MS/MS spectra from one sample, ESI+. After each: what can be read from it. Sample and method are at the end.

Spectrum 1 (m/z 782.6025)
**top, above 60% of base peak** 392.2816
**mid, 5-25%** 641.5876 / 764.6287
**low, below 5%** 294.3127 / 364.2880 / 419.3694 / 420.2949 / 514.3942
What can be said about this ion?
Tentative composition C45H85NO7P+. Confidence 0.75. Retention 62.8 min.

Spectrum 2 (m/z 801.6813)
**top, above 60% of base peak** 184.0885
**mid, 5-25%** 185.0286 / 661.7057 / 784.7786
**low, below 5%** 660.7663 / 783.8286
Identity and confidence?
Tentative composition C46H94N2O6P+. Confidence 0.51. Retention 63.0 min.

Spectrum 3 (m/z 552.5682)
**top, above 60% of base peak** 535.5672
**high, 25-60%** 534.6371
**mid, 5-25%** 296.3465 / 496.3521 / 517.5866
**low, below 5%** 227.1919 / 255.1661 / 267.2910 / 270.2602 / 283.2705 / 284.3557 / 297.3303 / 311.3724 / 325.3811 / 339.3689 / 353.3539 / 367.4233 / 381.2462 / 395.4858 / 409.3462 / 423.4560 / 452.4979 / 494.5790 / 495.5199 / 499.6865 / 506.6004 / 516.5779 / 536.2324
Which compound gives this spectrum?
Tentative composition C36H74NO2+. Confidence 0.77. Retention 63.3 min.

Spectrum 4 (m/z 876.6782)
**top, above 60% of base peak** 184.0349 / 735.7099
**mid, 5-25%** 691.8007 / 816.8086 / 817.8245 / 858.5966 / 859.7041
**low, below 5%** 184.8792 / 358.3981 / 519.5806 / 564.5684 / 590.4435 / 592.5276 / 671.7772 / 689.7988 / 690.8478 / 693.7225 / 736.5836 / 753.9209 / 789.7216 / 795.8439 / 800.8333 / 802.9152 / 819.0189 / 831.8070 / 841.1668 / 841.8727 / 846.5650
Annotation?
Tentative composition C52H95NO7P+. A better scan would help confirm this. Retention 63.4 min.

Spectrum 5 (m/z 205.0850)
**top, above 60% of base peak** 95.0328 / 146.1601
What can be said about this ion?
Tentative composition C12H13O3+. A better scan would help confirm this. Retention 63.4 min.

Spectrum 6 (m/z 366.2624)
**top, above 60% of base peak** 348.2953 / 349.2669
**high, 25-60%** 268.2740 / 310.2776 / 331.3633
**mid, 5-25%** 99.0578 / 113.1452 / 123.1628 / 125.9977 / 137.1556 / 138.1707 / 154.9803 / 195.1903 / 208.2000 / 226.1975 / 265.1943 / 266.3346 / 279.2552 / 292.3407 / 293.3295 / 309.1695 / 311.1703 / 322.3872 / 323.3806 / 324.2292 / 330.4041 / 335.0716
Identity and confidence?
Tentative composition C21H36NO4+. A better scan would help confirm this. Retention 63.5 min.

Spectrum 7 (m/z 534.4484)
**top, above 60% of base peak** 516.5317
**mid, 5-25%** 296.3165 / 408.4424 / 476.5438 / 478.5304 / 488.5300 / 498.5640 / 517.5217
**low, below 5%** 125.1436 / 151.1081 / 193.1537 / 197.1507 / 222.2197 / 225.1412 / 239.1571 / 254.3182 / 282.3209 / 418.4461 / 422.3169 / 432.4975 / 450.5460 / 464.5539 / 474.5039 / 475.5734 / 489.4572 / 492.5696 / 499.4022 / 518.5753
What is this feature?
Ion formula C33H60NO4+; adduct and structure open. A better scan would help confirm this. Retention 63.5 min.

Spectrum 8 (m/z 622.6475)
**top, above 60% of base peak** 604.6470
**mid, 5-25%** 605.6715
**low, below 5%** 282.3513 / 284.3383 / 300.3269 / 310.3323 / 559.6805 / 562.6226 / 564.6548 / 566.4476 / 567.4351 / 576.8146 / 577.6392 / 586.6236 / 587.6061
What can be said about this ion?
Tentative composition C41H84NO2+. A better scan would help confirm this. Retention 63.6 min.

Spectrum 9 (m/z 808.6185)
**top, above 60% of base peak** 420.3517
**high, 25-60%** 389.3315 / 392.3270 [C21H47NO3P+] / 446.3657
**mid, 5-25%** 417.4021 / 667.6979 / 790.7045
**low, below 5%** 184.0910 / 294.3474 / 363.3121 / 390.3159 / 391.4731 / 418.3765 / 421.0747 / 447.0316 / 474.3789 / 512.4390 / 764.6141
What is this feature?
A weak lead: PE 42:3, C47H88NO8P, [M+H-H2O]+. Confidence 0.51. Retention 63.7 min.

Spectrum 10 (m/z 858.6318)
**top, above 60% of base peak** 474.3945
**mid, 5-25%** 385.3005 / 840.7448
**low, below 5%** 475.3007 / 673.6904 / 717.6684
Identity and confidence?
Ion formula C51H89NO7P+; adduct and structure open. A better scan would help confirm this. Retention 63.7 min.

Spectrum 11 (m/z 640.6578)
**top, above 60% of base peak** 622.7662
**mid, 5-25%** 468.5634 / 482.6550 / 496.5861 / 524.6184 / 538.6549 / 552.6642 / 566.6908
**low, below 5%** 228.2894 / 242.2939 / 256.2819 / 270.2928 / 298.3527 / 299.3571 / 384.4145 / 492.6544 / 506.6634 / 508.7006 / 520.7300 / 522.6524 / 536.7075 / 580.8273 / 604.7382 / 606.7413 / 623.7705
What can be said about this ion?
Reads as inorganic or metal-containing ion. Confidence 0.65. Retention 63.7 min.

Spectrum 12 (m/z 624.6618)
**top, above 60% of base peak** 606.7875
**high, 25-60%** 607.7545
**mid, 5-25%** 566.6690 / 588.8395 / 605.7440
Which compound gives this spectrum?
Ion formula C41H86NO2+; adduct and structure open. A better scan would help confirm this. Retention 63.7 min.

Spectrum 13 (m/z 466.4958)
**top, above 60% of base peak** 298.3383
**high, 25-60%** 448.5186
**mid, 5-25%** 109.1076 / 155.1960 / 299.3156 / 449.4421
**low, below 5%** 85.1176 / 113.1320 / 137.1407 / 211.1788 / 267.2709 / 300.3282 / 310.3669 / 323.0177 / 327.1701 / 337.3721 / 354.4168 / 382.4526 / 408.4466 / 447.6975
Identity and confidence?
Tentative composition C31H64NO+. A better scan would help confirm this. Retention 63.8 min.

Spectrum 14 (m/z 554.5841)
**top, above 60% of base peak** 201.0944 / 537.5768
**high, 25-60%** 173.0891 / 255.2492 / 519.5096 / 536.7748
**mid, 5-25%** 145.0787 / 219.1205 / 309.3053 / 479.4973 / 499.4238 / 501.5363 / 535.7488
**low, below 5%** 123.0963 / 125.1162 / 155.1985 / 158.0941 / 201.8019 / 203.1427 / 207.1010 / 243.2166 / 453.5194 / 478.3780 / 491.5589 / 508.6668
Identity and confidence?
Tentative composition C36H76NO2+. A better scan would help confirm this. Retention 63.8 min.

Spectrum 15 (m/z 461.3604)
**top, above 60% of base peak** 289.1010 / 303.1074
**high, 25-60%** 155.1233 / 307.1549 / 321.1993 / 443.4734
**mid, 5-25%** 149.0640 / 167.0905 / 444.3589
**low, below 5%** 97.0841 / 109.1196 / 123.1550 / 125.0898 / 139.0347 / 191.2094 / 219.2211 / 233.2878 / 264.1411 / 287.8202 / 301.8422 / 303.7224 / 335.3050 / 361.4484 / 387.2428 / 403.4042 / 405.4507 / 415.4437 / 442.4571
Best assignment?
Ion formula C29H49O4+; adduct and structure open. A better scan would help confirm this. Some main peaks are unassigned, so the spectrum may be mixed. Retention 63.8 min.

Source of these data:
Species: Homo sapiens
MS platform: LTQ Orbitrap Velos
This injection: extract: MPLEx chloroform phase (lipids); treatment: icMERS-CoV infection; time: 24 h; method: lipidomics, positive mode, HSS T3 column, LTQ Orbitrap Velos; material: primary human microvascular endothelial cells
Title: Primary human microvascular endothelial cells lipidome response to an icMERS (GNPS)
